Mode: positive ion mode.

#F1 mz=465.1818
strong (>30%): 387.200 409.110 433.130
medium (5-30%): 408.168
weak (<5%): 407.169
Candidate ion formulas, none certain: C29H25N2O4+, score 0.16. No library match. Retention 237 s.

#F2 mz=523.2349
strong (>30%): 463.339 465.229 [C29H29N4O2+ loss of C2H2O2]
medium (5-30%): 393.339 435.421 504.698 505.400 506.444 517.552
weak (<5%): 349.384 479.287
Ion formula probably C31H31N4O4+. Confidence 0.60. Retention 250 s.

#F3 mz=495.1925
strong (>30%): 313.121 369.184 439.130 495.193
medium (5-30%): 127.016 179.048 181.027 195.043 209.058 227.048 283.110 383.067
Neutral losses: C4H8 to 439.130. Candidate ion formulas, none certain: C21H37O9P2+, score 0.60. The first would be C21H36O9P2 as [M+H]+. If C21H37O9P2+: fragments: 439.130 C17H29O9P2+, 383.067 C13H21O9P2+, 369.184 C19H30O5P+, 313.121 C15H22O5P+, 283.110 C14H20O4P+, 227.048 C10H12O4P+, 209.058 C7H14O5P+, 195.043 C6H12O5P+, 181.027 C5H10O5P+, 179.048 C6H12O4P+, 127.016 C2H8O4P+. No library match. Retention 240 s.

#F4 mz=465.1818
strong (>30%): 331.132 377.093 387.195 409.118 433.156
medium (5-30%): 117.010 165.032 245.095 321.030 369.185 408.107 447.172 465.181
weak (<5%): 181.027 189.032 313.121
Neutral losses: CH4O to 433.156, C4H8 to 409.118. Candidate ion formulas, none certain: C20H35O8P2+, score 0.48. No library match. Retention 245 s.

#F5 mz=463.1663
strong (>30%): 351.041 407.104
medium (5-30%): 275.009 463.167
Neutral losses: C4H8 to 407.104. Candidate ion formulas, none certain: C21H27N4O6S+, score 0.17. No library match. Retention 244 s.

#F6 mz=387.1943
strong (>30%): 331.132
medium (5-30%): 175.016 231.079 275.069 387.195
Neutral losses: C4H8 to 331.132. Candidate ion formulas, none certain: C19H32O6P+, score 0.42. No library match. Retention 255 s.

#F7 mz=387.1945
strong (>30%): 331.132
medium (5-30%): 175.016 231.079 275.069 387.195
Neutral losses: C4H8 to 331.132. Candidate ion formulas, none certain: C19H32O6P+, score 0.34. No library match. Retention 237 s.

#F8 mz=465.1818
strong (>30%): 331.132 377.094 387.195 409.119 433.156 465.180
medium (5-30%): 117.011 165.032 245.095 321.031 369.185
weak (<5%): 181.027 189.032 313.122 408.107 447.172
Neutral losses: CH4O to 433.156, C4H8 to 409.119. No formula scored well. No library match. Retention 236 s.

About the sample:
Sample origin: Homo sapiens
Acquired on: LTQ Velos ETD
Preparation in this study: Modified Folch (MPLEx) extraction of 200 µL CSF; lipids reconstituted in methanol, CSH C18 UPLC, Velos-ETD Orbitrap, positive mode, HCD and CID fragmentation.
Method: lipidomics LC-MS/MS positive mode
Material: cerebrospinal fluid
Clinical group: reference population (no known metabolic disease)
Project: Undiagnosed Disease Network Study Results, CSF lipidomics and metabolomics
